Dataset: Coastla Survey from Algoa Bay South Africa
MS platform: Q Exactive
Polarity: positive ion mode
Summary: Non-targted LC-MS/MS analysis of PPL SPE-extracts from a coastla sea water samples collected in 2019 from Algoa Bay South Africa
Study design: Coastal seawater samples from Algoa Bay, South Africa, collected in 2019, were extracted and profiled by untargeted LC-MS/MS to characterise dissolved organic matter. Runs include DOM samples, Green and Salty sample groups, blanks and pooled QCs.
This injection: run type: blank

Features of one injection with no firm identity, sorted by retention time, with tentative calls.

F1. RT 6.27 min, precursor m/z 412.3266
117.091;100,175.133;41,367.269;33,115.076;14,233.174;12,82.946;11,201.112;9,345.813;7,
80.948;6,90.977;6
Precursor loses C2H7N to 367.269. Fragment formulas: 367.269 C18H39O7+, 175.133 C9H19O3+, 117.091 C6H13O2+, 115.076 C6H11O2+. Tentative composition C20H46NO7+.
Candidates for C20H42O7 [M+NH4]+, with the chance of each: CCOCC(C)OCC(C)OCC(C)OCC(C)OCC(C)OCC(C)O 0.32 | CCOC(C)COC(C)COC(C)COC(C)COC(C)COC(C)CO 0.15 | none of these 0.53

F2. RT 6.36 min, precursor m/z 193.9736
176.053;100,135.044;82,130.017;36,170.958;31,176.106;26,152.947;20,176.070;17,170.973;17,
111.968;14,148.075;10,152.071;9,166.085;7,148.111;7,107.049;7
No confident match or formula.

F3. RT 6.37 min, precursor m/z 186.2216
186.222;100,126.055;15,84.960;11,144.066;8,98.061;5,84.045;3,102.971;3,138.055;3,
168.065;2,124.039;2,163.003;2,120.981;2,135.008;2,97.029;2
Tentative composition C12H28N+.

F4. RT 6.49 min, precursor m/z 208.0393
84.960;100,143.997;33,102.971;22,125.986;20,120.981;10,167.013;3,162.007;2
Probably not a sample metabolite as such: calcium adduct ion, CaC7H10N3O2+.

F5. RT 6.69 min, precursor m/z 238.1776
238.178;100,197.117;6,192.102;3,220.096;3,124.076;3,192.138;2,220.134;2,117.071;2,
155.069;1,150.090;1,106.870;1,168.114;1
Precursor loses C2H6O to 192.138. The ion is C12H25NNaO2+. This ion alone may not settle the call.

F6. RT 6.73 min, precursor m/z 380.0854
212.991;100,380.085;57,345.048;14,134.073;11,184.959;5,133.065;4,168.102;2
Tentative composition C18H23BrNO3+.

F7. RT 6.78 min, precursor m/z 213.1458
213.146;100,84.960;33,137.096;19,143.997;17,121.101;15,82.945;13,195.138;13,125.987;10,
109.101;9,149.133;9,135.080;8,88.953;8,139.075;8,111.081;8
Fragments with one fitting formula: 137.096 C9H13O+.

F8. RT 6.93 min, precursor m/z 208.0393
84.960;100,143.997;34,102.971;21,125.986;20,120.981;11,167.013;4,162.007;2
Probably not a sample metabolite as such: calcium adduct ion, CaC7H10N3O2+.

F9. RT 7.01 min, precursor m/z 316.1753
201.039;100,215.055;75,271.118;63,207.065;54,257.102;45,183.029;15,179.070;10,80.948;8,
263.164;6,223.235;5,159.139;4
Precursor loses C2H7N to 271.118, C3H9N to 257.102. C15H26NO6+; most likely C15H22O6 as [M+NH4]+. No structure assigned.

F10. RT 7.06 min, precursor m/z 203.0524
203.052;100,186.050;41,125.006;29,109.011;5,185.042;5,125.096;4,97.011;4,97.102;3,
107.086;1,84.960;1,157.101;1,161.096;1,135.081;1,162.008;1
Precursor loses H2O to 185.042, C6H6 to 125.006. Tentatively Diphenylsulfoxide, [O-][S+](c1ccccc1)c1ccccc1 (C12H10OS, [M+H]+). Likely class: Benzene and substituted derivatives.
Candidates for C12H10OS [M+H]+, with the chance of each: Diphenylsulfoxide, [O-][S+](c1ccccc1)c1ccccc1 0.64 | none of these 0.36

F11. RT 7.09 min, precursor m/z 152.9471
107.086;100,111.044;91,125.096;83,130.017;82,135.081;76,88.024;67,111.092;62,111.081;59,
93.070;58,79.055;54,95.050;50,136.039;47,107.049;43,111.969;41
Unknown.

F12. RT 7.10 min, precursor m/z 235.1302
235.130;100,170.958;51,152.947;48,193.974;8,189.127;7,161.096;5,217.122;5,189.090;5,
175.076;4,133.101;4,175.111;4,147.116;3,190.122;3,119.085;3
The ion is C12H20NaO3+. This ion alone may not settle the call.

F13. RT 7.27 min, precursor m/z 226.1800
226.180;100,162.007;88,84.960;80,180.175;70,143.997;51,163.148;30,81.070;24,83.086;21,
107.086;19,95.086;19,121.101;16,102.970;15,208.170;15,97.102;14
Precursor loses H2O to 208.170, CH2O2 to 180.175. Tentative composition C13H24NO2+.

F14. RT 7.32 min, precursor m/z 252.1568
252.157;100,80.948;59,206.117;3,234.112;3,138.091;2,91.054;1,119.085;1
The ion is C12H23NNaO3+. This ion alone may not settle the call.

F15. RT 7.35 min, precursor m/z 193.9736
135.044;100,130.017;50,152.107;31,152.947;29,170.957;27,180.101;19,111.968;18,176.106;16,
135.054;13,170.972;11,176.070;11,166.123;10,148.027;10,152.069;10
Unassigned.

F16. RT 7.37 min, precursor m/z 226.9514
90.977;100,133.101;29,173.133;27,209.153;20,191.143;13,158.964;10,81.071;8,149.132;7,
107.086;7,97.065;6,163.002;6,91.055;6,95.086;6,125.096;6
Unassigned.

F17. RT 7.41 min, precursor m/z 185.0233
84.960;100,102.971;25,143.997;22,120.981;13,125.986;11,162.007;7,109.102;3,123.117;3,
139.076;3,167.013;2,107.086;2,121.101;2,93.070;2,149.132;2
Probably not a sample metabolite as such: calcium adduct ion, CaC5H9N2O3+.

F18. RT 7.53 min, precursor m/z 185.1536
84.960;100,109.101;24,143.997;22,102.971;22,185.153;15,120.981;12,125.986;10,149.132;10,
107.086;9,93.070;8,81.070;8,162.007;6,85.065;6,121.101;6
Precursor loses 2 H2O to 149.132. Fragment formulas: 149.132 C11H17+, 109.101 C8H13+, 107.086 C8H11+, 93.070 C7H9+. C11H21O2+; most likely C11H20O2 as [M+H]+. No structure assigned. Much of the strong signal is not assigned to this ion.

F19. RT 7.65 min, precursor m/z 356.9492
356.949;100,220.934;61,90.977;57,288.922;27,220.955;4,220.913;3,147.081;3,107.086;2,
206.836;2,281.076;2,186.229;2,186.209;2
Likely inorganic or metal-containing ion.

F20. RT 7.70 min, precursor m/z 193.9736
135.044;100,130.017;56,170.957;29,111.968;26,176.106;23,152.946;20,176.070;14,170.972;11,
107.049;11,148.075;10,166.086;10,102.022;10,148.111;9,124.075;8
Not annotated.

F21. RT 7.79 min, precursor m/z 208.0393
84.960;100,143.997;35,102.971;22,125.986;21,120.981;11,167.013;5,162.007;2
Probably not a sample metabolite as such: calcium adduct ion, CaC7H10N3O2+.

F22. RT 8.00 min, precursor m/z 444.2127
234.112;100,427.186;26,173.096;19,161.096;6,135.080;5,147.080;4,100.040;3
[M+NH4]+ of C23H26N2O6, probably CC(C)(c1ccc(OCC2CNC(=O)O2)cc1)c1ccc(OCC2CNC(=O)O2)cc1. Likely class: Benzene and substituted derivatives.
Candidates for C23H26N2O6 [M+NH4]+, with the chance of each: CC(C)(c1ccc(OCC2CNC(=O)O2)cc1)c1ccc(OCC2CNC(=O)O2)cc1 0.73 | none of these 0.27

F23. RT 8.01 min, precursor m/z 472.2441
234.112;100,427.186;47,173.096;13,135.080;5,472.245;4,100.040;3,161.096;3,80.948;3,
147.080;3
Fragment formulas: 234.112 C13H16NO3+, 173.096 C12H13O+, 135.080 C9H11O+. C25H34N3O6+; most likely C25H33N3O6 as [M+H]+. No structure assigned.

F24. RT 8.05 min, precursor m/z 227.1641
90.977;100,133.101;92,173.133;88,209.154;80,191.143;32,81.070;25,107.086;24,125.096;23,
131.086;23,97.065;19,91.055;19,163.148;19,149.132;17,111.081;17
Precursor loses H2O to 209.154, 2 H2O to 191.143, 3 H2O to 173.133, CH2O2 + H2O to 163.148. C13H23O3+; most likely C13H22O3 as [M+H]+. No structure assigned.
Candidates for C13H22O3 [M+H]+, with the chance of each: tridecane-2,7,12-trione, CC(=O)CCCCC(=O)CCCCC(C)=O 0.21 | none of these 0.79

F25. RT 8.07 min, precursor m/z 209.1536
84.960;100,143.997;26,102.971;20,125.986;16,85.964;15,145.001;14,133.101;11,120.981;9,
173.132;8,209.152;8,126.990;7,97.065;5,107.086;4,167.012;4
The ion is C13H21O2+. A better scan would help confirm this. Much of the strong signal is not assigned to this ion.

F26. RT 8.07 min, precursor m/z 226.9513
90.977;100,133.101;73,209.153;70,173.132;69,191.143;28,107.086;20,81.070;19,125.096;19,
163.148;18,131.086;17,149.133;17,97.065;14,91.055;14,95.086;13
Unknown.

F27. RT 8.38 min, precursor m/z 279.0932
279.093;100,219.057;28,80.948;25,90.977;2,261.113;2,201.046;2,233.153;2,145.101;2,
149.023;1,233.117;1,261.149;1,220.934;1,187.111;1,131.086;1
The ion is C18H16OP+.

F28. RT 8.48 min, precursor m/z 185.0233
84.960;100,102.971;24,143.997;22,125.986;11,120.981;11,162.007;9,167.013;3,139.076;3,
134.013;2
Probably not a sample metabolite as such: calcium adduct ion, CaC5H9N2O3+.

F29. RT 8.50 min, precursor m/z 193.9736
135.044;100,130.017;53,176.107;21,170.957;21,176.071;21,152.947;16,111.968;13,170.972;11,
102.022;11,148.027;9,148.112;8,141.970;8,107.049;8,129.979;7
Unassigned.
